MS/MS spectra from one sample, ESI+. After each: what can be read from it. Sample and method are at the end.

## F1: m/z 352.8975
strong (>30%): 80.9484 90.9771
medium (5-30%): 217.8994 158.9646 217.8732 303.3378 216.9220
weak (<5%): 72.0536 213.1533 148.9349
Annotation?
Likely inorganic or metal-containing ion. Confidence 0.80. Observed at 722 s.

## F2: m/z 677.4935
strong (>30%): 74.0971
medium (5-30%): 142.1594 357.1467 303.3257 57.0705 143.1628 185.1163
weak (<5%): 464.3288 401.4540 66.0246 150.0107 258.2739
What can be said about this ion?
Low-mass fragments fit 142.1594 C9H20N+, 74.0971 C4H12N+, 57.0705 C4H9+. Formula: undetermined. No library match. Observed at 725 s.

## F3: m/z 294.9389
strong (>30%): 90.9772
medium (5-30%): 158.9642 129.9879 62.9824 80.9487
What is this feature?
Likely inorganic or metal-containing ion. Confidence 0.80. Observed at 725 s.

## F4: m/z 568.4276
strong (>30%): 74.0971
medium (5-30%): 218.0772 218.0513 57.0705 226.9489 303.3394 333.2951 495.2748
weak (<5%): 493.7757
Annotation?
Low-mass fragments fit 74.0971 C4H12N+, 57.0705 C4H9+. Formula: undetermined. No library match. Observed at 729 s.

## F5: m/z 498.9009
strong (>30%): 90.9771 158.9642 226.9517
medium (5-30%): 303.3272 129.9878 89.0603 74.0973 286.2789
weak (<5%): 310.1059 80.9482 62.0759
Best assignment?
Probably not a sample metabolite as such: salt cluster ion, C7H3O10F6Na6+. Confidence 0.96. Observed at 731 s.

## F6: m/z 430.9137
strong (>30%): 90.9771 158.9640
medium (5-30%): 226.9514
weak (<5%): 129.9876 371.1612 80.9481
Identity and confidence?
Probably not a sample metabolite as such: salt cluster ion, C6H6O12Na7+. Confidence 0.84. Observed at 733 s.

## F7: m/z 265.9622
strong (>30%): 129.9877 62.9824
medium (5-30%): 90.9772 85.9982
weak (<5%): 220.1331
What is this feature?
Likely inorganic or metal-containing ion. Confidence 0.80. Observed at 743 s.

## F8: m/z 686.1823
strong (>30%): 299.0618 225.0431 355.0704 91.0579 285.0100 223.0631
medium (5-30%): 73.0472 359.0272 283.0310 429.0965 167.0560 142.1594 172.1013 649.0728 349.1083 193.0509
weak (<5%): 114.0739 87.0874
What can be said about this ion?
Likely siloxane background ion. Confidence 0.95. Observed at 744 s.

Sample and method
Source given for the study: environmental samples
MS platform: Q Exactive
Sample metadata: depth: 50m; material: seawater dissolved organic matter (PPL extract); setting: shipboard incubation experiment; method: LC-MS/MS positive mode, Q Exactive
Study: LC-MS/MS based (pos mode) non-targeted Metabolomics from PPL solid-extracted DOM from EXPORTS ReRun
Tags: dom, EXPORTS, Marine Metabolomics
